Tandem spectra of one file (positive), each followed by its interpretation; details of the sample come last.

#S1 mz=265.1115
122.0713 | 100% = C6H8N3+ (C6H9NOS lost)
134.0325 | 26%
144.0477 | 25% = C6H10NOS+ (C6H7N3 lost)
118.0864 | 16%
81.0452 | 12% = C4H5N2+ (C8H12N2OS lost)
246.1330 | 10%
70.0657 | 9% = C4H8N+ (C8H9N3OS lost)
200.1280 | 8%
123.0749 | 6%
120.1020 | 5%
228.1227 | 5%
116.0707 | 5%
263.1600 | 5%
146.0922 | 4%
248.1120 | 4%
86.0968 | 3%
114.0551 | 3%
98.9756 | 3%
Call: The ion is C12H17N4OS+. A better scan would help confirm this. (p = 0.98). Eluted at 22 s.

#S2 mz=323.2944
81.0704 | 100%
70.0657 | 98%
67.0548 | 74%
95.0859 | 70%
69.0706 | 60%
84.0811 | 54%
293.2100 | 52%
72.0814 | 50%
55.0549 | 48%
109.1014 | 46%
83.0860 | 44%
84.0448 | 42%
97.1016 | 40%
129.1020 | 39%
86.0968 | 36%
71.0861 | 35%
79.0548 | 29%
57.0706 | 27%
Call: Low-mass fragments fit 109.1014 C8H13+, 97.1016 C7H13+, 95.0859 C7H11+, 86.0968 C5H12N+, 84.0811 C5H10N+, 84.0448 C4H6NO+, 83.0860 C6H11+, 81.0704 C6H9+, 79.0548 C6H7+, 72.0814 C4H10N+, 71.0861 C5H11+, 70.0657 C4H8N+, 69.0706 C5H9+, 67.0548 C5H7+, 57.0706 C4H9+, 55.0549 C4H7+. Eluted at 105 s.

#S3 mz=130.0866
84.0812 | 100% = C5H10N+ (CH2O2 lost)
84.0448 | 51% = C4H6NO+ (C2H6O lost)
130.0863 | 24% = precursor
90.0553 | 13% = C3H8NO2+ (C3H4 lost)
112.1121 | 7%
85.0843 | 5%
56.0502 | 3%
83.0608 | 3%
85.0483 | 3%
86.0969 | 3%
85.0288 | 2%
Call: [M+H]+ of C6H11NO2; best candidate, uncertain: Pipecolic acid, O=C(O)C1CCCCN1. (p = 0.69). Eluted at 15 s.
Possible structures for C6H11NO2 [M+H]+ (probability): Pipecolic acid, O=C(O)C1CCCCN1 (69%); something else (31%)

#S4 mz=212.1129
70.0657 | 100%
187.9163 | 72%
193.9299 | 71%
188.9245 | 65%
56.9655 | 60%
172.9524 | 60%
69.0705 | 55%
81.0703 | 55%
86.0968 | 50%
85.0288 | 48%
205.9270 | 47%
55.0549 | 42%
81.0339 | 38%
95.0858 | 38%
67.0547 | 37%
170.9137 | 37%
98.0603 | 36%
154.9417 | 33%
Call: Low-mass fragments fit 69.0705 C5H9+, 55.0549 C4H7+. Eluted at 66 s.

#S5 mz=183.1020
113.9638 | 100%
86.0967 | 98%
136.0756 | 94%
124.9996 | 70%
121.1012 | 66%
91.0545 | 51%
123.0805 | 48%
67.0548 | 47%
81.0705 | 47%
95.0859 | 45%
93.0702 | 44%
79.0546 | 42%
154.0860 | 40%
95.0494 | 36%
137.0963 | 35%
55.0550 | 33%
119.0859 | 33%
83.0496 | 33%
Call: Mass differences fit CH2O2 to 137.0963, C2H4O2 to 123.0805, CH2O2 + H2O to 119.0859. Low-mass fragments fit 137.0963 C9H13O+, 121.1012 C9H13+, 119.0859 C9H11+, 95.0859 C7H11+, 95.0494 C6H7O+, 93.0702 C7H9+, 91.0545 C7H7+, 83.0496 C5H7O+, 81.0705 C6H9+, 79.0546 C6H7+, 67.0548 C5H7+, 55.0550 C4H7+. Eluted at 147 s.

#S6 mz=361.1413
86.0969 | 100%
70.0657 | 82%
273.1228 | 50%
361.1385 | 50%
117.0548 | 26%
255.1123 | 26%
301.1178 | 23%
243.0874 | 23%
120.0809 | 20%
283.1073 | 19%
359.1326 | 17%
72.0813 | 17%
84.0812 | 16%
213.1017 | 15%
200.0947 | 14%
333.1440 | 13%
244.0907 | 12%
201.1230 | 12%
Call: Low-mass fragments fit 120.0809 C8H10N+, 117.0548 C5H9O3+, 86.0969 C5H12N+, 84.0812 C5H10N+, 72.0813 C4H10N+, 70.0657 C4H8N+. Eluted at 140 s.

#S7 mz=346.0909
136.0617 | 100%
81.0340 | 21% = C5H5O+
118.0863 | 17% = C5H12NO2+
152.0565 | 6%
122.0713 | 4% = C6H8N3+
137.0660 | 3%
70.0657 | 3%
84.0812 | 2%
85.0288 | 2%
97.0287 | 1%
346.0867 | 1%
134.0325 | 1%
86.0969 | 1%
82.0372 | 1%
104.1072 | 1%
326.1225 | 1%
327.1253 | 1%
69.0341 | 1%
Call: [M+H]+ of C11H16N5O6P; a weak lead is COP(=O)(O)OCC1OC(n2cnc3c(N)ncnc32)CC1O or something close to it. (p = 0.51). Eluted at 23 s.
Possible structures for C11H16N5O6P [M+H]+ (probability): COP(=O)(O)OCC1OC(n2cnc3c(N)ncnc32)CC1O (13%); COC1CC(n2cnc3c(N)ncnc32)OC1COP(=O)(O)O (13%); something else (74%)

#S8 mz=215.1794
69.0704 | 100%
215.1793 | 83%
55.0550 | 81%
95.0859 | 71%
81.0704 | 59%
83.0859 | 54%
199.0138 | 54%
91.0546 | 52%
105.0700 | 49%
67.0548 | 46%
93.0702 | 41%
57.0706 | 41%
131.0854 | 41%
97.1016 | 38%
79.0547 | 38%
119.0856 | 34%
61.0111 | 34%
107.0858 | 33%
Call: Low-mass fragments fit 131.0854 C10H11+, 119.0856 C9H11+, 107.0858 C8H11+, 105.0700 C8H9+, 97.1016 C7H13+, 95.0859 C7H11+, 93.0702 C7H9+, 91.0546 C7H7+, 83.0859 C6H11+, 81.0704 C6H9+, 79.0547 C6H7+, 69.0704 C5H9+, 67.0548 C5H7+, 57.0706 C4H9+, 55.0550 C4H7+. Eluted at 12 s.

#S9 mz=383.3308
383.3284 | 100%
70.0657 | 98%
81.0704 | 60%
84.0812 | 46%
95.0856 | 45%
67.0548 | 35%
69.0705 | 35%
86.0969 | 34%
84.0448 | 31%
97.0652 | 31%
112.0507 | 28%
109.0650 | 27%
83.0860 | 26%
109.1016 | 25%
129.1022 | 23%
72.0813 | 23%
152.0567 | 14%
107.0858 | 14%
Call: Low-mass fragments fit 112.0507 C4H6N3O+, 109.1016 C8H13+, 109.0650 C7H9O+, 107.0858 C8H11+, 97.0652 C6H9O+, 95.0856 C7H11+, 86.0969 C5H12N+, 84.0812 C5H10N+, 84.0448 C4H6NO+, 83.0860 C6H11+, 81.0704 C6H9+, 72.0813 C4H10N+, 70.0657 C4H8N+, 69.0705 C5H9+, 67.0548 C5H7+. Eluted at 111 s.

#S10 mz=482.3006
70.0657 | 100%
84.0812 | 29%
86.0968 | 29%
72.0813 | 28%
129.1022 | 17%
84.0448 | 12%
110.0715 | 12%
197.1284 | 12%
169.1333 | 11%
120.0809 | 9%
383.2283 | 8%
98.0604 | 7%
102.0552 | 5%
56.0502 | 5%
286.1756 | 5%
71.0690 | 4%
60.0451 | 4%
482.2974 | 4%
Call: Low-mass fragments fit 120.0809 C8H10N+, 110.0715 C5H8N3+, 102.0552 C4H8NO2+, 98.0604 C5H8NO+, 86.0968 C5H12N+, 84.0812 C5H10N+, 84.0448 C4H6NO+, 72.0813 C4H10N+, 70.0657 C4H8N+. Ranked ion formulas (unconfirmed): C28H40N3O4+ 0.39. Eluted at 135 s.

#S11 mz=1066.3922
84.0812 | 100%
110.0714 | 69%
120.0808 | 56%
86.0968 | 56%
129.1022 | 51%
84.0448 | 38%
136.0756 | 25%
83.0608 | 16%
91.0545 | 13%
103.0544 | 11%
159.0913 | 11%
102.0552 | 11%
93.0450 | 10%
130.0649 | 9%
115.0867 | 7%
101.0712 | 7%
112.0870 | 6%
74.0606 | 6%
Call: Low-mass fragments fit 159.0913 C10H11N2+, 130.0649 C9H8N+, 120.0808 C8H10N+, 115.0867 C5H11N2O+, 112.0870 C5H10N3+, 110.0714 C5H8N3+, 103.0544 C8H7+, 102.0552 C4H8NO2+, 101.0712 C4H9N2O+, 93.0450 C5H5N2+, 91.0545 C7H7+, 86.0968 C5H12N+, 84.0812 C5H10N+, 84.0448 C4H6NO+, 83.0608 C4H7N2+, 74.0606 C3H8NO+. Eluted at 147 s.

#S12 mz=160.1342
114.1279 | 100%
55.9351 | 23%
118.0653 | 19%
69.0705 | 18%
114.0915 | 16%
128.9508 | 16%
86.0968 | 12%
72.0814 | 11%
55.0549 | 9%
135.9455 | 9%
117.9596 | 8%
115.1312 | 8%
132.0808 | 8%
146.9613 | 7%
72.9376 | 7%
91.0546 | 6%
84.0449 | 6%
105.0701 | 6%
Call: Mass differences fit C3H9NO2 to 69.0705. Low-mass fragments fit 114.1279 C7H16N+, 114.0915 C6H12NO+, 86.0968 C5H12N+, 72.0814 C4H10N+, 69.0705 C5H9+, 55.0549 C4H7+. Eluted at 135 s.

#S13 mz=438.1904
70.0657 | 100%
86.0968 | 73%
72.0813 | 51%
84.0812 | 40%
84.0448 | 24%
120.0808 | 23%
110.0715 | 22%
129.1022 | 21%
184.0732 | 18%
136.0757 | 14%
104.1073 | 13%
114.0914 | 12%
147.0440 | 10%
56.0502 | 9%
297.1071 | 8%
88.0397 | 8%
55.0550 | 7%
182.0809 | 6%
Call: Low-mass fragments fit 120.0808 C8H10N+, 114.0914 C6H12NO+, 110.0715 C5H8N3+, 104.1073 C5H14NO+, 88.0397 C3H6NO2+, 86.0968 C5H12N+, 84.0812 C5H10N+, 84.0448 C4H6NO+, 72.0813 C4H10N+, 70.0657 C4H8N+, 56.0502 C3H6N+, 55.0550 C4H7+. Eluted at 138 s.

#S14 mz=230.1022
86.0968 | 100% = C5H12N+ (C5H4O5 lost)
116.0707 | 91% = C5H10NO2+ (C5H6O3 lost)
172.9521 | 69%
70.0657 | 59% = C4H8N+ (C6H8O5 lost)
154.9415 | 37%
127.0322 | 31%
56.9655 | 23%
72.0814 | 23% = C4H10N+ (C6H6O5 lost)
69.0704 | 22% = C5H9+ (C5H7NO5 lost)
228.2318 | 19%
128.9507 | 18%
84.0812 | 18% = C5H10N+ (C5H6O5 lost)
149.0119 | 17%
67.0547 | 17% = C5H7+ (C5H9NO5 lost)
109.1011 | 17% = C8H13+ (C2H3NO5 lost)
60.0814 | 16% = C3H10N+ (C7H6O5 lost)
210.9846 | 16%
136.9312 | 15%
Call: Tentative composition C10H16NO5+. This ion alone may not settle the call. (p = 0.84). Eluted at 83 s.

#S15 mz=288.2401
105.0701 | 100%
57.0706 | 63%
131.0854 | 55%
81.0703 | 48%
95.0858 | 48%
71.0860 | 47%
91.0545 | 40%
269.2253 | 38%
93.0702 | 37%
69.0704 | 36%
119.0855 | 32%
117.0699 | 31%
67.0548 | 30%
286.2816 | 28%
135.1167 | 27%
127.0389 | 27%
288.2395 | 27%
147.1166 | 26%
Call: The ion is C20H31O+. The selected precursor is its M+1 isotope peak. (p = 0.91). Eluted at 10 s.

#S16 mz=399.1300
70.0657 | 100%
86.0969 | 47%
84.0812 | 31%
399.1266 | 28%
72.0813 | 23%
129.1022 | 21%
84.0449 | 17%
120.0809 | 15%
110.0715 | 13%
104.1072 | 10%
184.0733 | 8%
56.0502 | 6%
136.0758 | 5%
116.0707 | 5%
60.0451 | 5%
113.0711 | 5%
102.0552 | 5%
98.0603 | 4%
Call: Low-mass fragments fit 120.0809 C8H10N+, 116.0707 C5H10NO2+, 110.0715 C5H8N3+, 104.1072 C5H14NO+, 86.0969 C5H12N+, 84.0812 C5H10N+, 84.0449 C4H6NO+, 72.0813 C4H10N+, 70.0657 C4H8N+, 56.0502 C3H6N+. Ranked ion formulas (unconfirmed): C19H19N4O6+ 0.18. Eluted at 135 s.

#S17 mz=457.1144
70.0657 | 100% = C4H8N+
439.1006 | 52% = C17H20N4O8P+ (H2O lost)
84.0812 | 41% = C5H10N+
243.0871 | 32%
72.0813 | 31% = C4H10N+
86.0968 | 30% = C5H12N+
457.1113 | 27% = precursor
129.1022 | 24% = C6H13N2O+
84.0448 | 22% = C4H6NO+
359.1341 | 19% = C17H19N4O5+ (piece *CC(O)C(O)C(O)Cn1c2nc(=O)nc(O)c-2nc2cc(C)c(C)cc21)
172.0867 | 18% = C10H10N3+
110.0715 | 16% = C5H8N3+
81.0340 | 14% = C5H5O+
98.9845 | 12% = H4O4P+
216.0765 | 11% = C11H10N3O2+
440.1041 | 11%
69.0341 | 10% = C4H5O+
99.0443 | 9% = C5H7O2+
Call: Likely flavin mononucleotide, Cc1cc2nc3c(O)nc(=O)nc-3n(CC(O)C(O)C(O)COP(=O)(O)O)c2cc1C (C17H21N4O9P, [M+H]+). (p = 0.87). Eluted at 130 s.
Possible structures for C17H21N4O9P [M+H]+ (probability): flavin mononucleotide, Cc1cc2nc3c(O)nc(=O)nc-3n(CC(O)C(O)C(O)COP(=O)(O)O)c2cc1C (87%); Cc1cc2nc3c(=O)[nH]c(=O)nc-3n(CC(O)C(OP(=O)(O)O)C(O)CO)c2cc1C (4%); something else (9%)

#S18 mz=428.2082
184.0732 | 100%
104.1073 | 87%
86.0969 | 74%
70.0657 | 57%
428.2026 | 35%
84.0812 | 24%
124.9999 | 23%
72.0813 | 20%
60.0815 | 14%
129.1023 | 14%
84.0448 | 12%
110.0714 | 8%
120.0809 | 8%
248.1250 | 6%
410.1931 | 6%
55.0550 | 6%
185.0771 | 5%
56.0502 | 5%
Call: Low-mass fragments fit 120.0809 C8H10N+, 110.0714 C5H8N3+, 104.1073 C5H14NO+, 86.0969 C5H12N+, 84.0812 C5H10N+, 84.0448 C4H6NO+, 72.0813 C4H10N+, 70.0657 C4H8N+, 60.0815 C3H10N+, 55.0550 C4H7+. Eluted at 138 s.

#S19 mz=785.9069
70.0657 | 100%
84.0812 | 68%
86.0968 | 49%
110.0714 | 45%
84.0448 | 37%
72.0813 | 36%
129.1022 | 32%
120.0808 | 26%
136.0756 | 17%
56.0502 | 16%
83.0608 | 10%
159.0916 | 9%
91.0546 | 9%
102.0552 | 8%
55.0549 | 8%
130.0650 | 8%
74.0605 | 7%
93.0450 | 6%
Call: Low-mass fragments fit 159.0916 C10H11N2+, 130.0650 C9H8N+, 120.0808 C8H10N+, 110.0714 C5H8N3+, 102.0552 C4H8NO2+, 93.0450 C5H5N2+, 91.0546 C7H7+, 86.0968 C5H12N+, 84.0812 C5H10N+, 84.0448 C4H6NO+, 83.0608 C4H7N2+, 74.0605 C3H8NO+, 72.0813 C4H10N+, 70.0657 C4H8N+, 56.0502 C3H6N+, 55.0549 C4H7+. Eluted at 146 s.

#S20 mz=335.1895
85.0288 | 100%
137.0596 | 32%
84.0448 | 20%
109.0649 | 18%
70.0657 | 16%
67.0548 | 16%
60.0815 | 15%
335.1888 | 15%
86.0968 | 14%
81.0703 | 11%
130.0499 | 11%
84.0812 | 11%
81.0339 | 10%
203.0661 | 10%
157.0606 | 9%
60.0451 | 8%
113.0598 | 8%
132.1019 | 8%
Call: Low-mass fragments fit 130.0499 C5H8NO3+, 113.0598 C6H9O2+, 109.0649 C7H9O+, 86.0968 C5H12N+, 85.0288 C4H5O2+, 84.0812 C5H10N+, 84.0448 C4H6NO+, 81.0703 C6H9+, 81.0339 C5H5O+, 70.0657 C4H8N+, 67.0548 C5H7+, 60.0815 C3H10N+, 60.0451 C2H6NO+. Eluted at 57 s.

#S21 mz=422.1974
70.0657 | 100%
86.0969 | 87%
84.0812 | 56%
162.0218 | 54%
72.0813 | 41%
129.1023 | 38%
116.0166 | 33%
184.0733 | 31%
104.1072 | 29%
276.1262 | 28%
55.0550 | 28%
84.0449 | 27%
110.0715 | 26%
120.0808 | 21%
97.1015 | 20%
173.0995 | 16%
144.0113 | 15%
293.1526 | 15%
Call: Low-mass fragments fit 120.0808 C8H10N+, 110.0715 C5H8N3+, 104.1072 C5H14NO+, 97.1015 C7H13+, 86.0969 C5H12N+, 84.0812 C5H10N+, 84.0449 C4H6NO+, 72.0813 C4H10N+, 70.0657 C4H8N+, 55.0550 C4H7+. Eluted at 139 s.

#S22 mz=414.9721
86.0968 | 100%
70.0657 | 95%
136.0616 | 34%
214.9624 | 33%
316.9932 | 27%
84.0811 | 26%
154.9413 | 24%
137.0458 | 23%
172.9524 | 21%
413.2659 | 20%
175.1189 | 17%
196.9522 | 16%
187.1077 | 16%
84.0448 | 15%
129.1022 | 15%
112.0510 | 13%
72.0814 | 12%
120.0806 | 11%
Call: Low-mass fragments fit 120.0806 C8H10N+, 86.0968 C5H12N+, 84.0811 C5H10N+, 84.0448 C4H6NO+, 72.0814 C4H10N+, 70.0657 C4H8N+. Eluted at 47 s.

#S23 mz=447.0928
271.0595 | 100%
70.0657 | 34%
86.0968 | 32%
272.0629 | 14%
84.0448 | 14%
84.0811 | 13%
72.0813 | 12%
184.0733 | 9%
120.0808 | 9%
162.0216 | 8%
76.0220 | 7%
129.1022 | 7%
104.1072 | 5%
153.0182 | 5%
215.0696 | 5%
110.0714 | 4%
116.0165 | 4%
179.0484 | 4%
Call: Low-mass fragments fit 120.0808 C8H10N+, 86.0968 C5H12N+, 84.0811 C5H10N+, 84.0448 C4H6NO+, 72.0813 C4H10N+, 70.0657 C4H8N+. Ranked ion formulas (unconfirmed): C12H24N4O10PS+ 0.15. Eluted at 143 s.

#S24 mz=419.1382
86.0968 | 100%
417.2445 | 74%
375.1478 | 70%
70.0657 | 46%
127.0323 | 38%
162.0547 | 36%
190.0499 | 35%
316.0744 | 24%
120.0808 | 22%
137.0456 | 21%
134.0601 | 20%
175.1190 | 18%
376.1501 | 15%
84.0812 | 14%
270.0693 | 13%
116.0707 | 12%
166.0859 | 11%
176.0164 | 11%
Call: Low-mass fragments fit 120.0808 C8H10N+, 116.0707 C5H10NO2+, 86.0968 C5H12N+, 84.0812 C5H10N+, 70.0657 C4H8N+. Eluted at 39 s.

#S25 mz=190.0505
162.0547 | 100% = C9H8NO2+ (CO lost)
146.0598 | 88% = C9H8NO+ (CO2 lost)
190.0496 | 56% = precursor
105.9631 | 51%
121.9661 | 27%
149.9527 | 16%
167.9770 | 14%
116.9662 | 12%
105.0701 | 11%
139.9819 | 11%
123.9644 | 10%
118.0653 | 10% = C8H8N+ (C2O3 lost)
91.0546 | 10% = C7H7+ (C3HNO3 lost)
167.9630 | 9%
163.0587 | 8%
72.0813 | 7%
142.1226 | 7%
133.0647 | 7%
Call: C10H8NO3+; most likely C10H7NO3 as [M+H]+. No structure assigned. A better scan would help confirm this. (p = 0.81). Eluted at 122 s.
Possible structures for C10H7NO3 [M+H]+ (probability): Kynurenic acid, O=C(O)c1cc(=O)c2ccccc2[nH]1 (32%); 8-hydroxy-2-quinolinecarboxylic acid, O=C(O)c1ccc2cccc(O)c2n1 (7%); something else (61%)

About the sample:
Source: Mus musculus
Mass spectrometer: Q Exactive Plus
Time: 17 days after infection
Method: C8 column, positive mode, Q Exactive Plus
Health: acute Chagas disease
Material: liver
Strain: C3H/HeJ
Treatment: infected, benznidazole
Title: carnitine treatment, acute stage Chagas disease, liver and oesophagus, positive mode
